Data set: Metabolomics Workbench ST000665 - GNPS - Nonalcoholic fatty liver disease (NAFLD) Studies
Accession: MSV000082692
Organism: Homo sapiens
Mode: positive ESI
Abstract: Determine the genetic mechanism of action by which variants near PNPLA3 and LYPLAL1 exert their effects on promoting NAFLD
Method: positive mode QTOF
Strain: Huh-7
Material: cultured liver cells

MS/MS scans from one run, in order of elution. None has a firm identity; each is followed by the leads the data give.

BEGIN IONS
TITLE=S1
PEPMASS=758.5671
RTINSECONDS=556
100.1125 25 C6H14N+
101.1153 4
116.9686 3
184.0730 14 C5H15NO4P+
195.0357 40
338.2447 1
371.0530 2
564.6049 11 C38H78NO+
698.5970 3
758.5654 100 C42H81NO8P+ (precursor)
END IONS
Likely the lipid PC 34:2 (C42H80NO8P, [M+H]+). Estimated probability 0.76.

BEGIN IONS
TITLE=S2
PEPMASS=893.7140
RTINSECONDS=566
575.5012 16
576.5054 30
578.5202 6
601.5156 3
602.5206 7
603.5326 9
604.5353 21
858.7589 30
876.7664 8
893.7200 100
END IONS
Ion formula probably C55H98NaO7+. This ion alone may not settle the call.

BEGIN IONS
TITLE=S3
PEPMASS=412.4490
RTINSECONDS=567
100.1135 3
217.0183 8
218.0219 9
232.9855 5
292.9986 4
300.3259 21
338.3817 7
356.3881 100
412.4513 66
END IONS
Precursor loses C4H8 to 356.3881. Formula candidates: C27H58NO+ (score 0.61, explains 42%). Top candidate: [M+H]+ of C27H57NO. Under C27H58NO+: main product ions: 356.3881 C23H50NO+, 300.3259 C19H42NO+. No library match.

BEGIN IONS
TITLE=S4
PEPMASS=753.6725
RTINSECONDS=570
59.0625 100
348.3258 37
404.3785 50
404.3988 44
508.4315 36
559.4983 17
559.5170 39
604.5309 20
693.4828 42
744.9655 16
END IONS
Ion formula probably C45H89N2O6+. This ion alone may not settle the call.

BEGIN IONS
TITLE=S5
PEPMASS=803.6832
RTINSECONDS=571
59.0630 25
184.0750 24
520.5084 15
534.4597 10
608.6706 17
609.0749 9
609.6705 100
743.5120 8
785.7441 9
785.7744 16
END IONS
The ion is C49H91N2O6+. This ion alone may not settle the call.

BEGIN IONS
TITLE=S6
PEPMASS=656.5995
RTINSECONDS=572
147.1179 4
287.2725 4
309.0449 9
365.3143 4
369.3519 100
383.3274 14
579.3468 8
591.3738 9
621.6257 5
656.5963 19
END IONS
Formula candidates: C43H78NO3+ (score 0.23, explains 43%). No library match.

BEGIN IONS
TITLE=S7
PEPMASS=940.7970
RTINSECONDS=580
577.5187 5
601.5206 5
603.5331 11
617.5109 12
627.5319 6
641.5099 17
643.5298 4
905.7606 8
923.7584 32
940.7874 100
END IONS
Precursor loses H2O + NH3 to 905.7606. Formula: undetermined. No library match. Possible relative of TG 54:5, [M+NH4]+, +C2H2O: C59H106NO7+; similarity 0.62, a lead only.

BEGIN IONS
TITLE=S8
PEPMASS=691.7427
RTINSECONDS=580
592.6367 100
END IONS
Formula candidates: C46H95N2O+ (score 0.36, explains 68%). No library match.

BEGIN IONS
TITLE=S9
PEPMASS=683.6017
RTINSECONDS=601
143.0168 20 C6H7O2S+
161.0258 6 C6H9O3S+
366.3210 8
369.3533 9
370.3553 9
384.3344 9
413.3075 24 C24H45O3S+
634.6818 7
666.5873 7
683.5999 100 C42H83O4S+ (precursor)
END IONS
Likely octadecyl 3-(3-octadecoxy-3-oxopropyl)sulfanylpropanoate, CCCCCCCCCCCCCCCCCCOC(=O)CCSCCC(=O)OCCCCCCCCCCCCCCCCCC or a close isomer (C42H82O4S, [M+H]+). Estimated probability 0.70.
Structure candidates for C42H82O4S [M+H]+, most likely first: octadecyl 3-(3-octadecoxy-3-oxopropyl)sulfanylpropanoate, CCCCCCCCCCCCCCCCCCOC(=O)CCSCCC(=O)OCCCCCCCCCCCCCCCCCC: 0.70; something else: 0.30

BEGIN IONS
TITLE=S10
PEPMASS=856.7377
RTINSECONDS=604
533.4528 15 C32H62NaO4+
535.4680 7 C32H64NaO4+
547.4694 13
557.4550 6 C34H62NaO4+
559.4680 9 C34H64NaO4+
585.4857 10 C36H66NaO4+
587.4994 20 C36H68NaO4+
601.5130 9
839.7048 9
856.7321 100 C52H99NNaO6+ (precursor)
END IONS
Ion formula probably C52H99NNaO6+. This ion alone may not settle the call. Estimated probability 0.63.

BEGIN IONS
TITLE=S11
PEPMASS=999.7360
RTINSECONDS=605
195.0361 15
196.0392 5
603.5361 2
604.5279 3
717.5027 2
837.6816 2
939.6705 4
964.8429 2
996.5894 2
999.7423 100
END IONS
The ion is C65H100NaO6+. This ion alone may not settle the call.

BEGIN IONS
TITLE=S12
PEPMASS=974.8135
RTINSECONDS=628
339.2890 3 C21H39O3+
623.4995 2
627.5319 14 C41H71O4+
629.5463 19
649.5151 4
651.5312 14 C43H71O4+
675.5333 6 C45H71O4+
701.5472 2 C47H73O4+
957.7833 9
974.8110 100 C63H108NO6+ (precursor)
END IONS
The ion is C63H108NO6+. Class: Glycerolipids. Estimated probability 0.99.

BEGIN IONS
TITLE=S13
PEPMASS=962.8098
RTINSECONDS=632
339.2859 3
615.5322 6 C40H71O4+
617.5470 5 C40H73O4+
627.5347 12 C41H71O4+
639.5334 10 C42H71O4+
663.5293 2
689.5815 2
880.7385 16 C56H98NO6+ loss of C6H10
945.7982 3
962.8145 100 C62H108NO6+ (precursor)
END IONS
Ion formula probably C62H108NO6+. Estimated probability 0.83.

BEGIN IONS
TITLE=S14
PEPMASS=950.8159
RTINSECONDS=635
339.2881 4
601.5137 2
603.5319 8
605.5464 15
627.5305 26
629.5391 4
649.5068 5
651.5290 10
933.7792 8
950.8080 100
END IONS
Formula: undetermined. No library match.

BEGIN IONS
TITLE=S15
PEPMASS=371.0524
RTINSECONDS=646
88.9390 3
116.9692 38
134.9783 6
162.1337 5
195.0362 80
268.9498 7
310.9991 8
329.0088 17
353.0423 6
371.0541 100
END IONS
Likely metal adduct ion. Estimated probability 0.78.

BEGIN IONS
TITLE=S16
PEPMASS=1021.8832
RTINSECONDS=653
59.0636 4
936.8026 27 C60H106NO6+ loss of C5H11N
939.8254 1
961.7531 2
961.7918 1
962.7418 1
963.8255 2
1004.8896 1
1011.8306 2
1021.8858 100 C65H117N2O6+ (precursor)
END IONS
Ion formula probably C65H117N2O6+. This ion alone may not settle the call. Estimated probability 0.83.

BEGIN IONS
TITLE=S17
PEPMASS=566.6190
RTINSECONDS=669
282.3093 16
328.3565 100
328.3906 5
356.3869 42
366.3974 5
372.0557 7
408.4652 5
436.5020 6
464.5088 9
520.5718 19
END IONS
Formula candidates: C38H80NO+ (score 0.25, explains 37%). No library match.

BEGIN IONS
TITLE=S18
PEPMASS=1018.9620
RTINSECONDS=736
577.5159 2 C37H69O4+
605.5449 24
633.5793 4 C41H77O4+
689.6410 3 C45H85O4+
691.6560 3 C45H87O4+
717.6727 22 C47H89O4+
719.6879 20 C47H91O4+
745.7025 5
933.7808 1
1018.9669 100 C65H128NO6+ (precursor)
END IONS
The ion is C65H128NO6+. Estimated probability 0.99.

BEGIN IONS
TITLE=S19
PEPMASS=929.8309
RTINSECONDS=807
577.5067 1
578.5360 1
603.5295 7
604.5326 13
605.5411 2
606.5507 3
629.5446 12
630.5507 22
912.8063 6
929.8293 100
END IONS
Ion formula probably C59H110NO6+. What was isolated is the M+1 isotope of that ion.

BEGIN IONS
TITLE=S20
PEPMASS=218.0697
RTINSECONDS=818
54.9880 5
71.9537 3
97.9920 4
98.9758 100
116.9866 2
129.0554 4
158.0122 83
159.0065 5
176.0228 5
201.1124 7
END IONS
Probably not a sample metabolite as such: calcium adduct ion, CaC7H16NO4+. Estimated probability 0.62.

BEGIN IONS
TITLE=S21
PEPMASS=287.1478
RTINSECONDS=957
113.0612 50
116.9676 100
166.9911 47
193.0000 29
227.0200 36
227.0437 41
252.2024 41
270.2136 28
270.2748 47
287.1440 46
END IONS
Ion formula probably C14H23O6+. This spectrum alone may not be enough to confirm it. Some main peaks are unassigned, so the spectrum may be mixed.

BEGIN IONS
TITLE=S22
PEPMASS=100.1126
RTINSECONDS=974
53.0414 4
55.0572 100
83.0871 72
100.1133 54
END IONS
The ion is C6H14N+.

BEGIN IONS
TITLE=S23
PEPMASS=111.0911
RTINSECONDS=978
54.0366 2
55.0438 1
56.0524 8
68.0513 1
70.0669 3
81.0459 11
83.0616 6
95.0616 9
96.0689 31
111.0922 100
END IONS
The ion is C6H11N2+.

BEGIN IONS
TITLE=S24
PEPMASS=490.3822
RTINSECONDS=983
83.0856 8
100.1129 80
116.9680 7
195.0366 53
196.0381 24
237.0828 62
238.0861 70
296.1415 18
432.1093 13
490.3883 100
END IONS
Low-mass fragments fit 100.1129 C6H14N+, 83.0856 C6H11+. Formula: undetermined. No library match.

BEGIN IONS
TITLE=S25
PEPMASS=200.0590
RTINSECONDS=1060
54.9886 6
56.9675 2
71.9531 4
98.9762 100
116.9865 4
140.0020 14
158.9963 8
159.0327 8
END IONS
Probably not a sample metabolite as such: calcium adduct ion, CaC7H14NO3+. Estimated probability 0.58.

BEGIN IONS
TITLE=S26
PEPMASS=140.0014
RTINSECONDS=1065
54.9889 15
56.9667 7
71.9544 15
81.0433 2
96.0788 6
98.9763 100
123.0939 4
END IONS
Likely inorganic or metal-containing ion. Estimated probability 0.80.

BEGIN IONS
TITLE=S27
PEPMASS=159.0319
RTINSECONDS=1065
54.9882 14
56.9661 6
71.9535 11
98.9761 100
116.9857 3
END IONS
Likely inorganic or metal-containing ion. Estimated probability 0.80.

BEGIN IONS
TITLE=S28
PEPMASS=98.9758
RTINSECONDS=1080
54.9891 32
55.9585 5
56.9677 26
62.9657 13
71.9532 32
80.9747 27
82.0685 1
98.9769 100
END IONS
Likely inorganic or metal-containing ion. Estimated probability 0.80.

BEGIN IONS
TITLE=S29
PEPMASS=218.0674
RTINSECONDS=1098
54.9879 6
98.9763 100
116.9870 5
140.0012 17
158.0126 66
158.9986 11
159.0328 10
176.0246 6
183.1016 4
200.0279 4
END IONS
Probably not a sample metabolite as such: calcium adduct ion, CaC7H16NO4+. Estimated probability 0.62.

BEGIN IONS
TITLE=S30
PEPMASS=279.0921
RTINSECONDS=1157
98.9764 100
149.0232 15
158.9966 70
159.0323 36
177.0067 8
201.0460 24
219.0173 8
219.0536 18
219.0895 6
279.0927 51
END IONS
The ion is C18H16OP+. Some main peaks are unassigned, so the spectrum may be mixed.

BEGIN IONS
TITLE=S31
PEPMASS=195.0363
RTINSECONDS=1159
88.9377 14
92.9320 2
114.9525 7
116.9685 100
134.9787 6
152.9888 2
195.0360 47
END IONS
Likely inorganic or metal-containing ion. Estimated probability 0.80.

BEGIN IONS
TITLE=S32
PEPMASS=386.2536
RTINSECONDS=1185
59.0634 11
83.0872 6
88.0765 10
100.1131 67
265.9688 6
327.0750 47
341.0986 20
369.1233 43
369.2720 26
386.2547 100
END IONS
Low-mass fragments fit 100.1131 C6H14N+, 88.0765 C4H10NO+. Formula: undetermined. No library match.
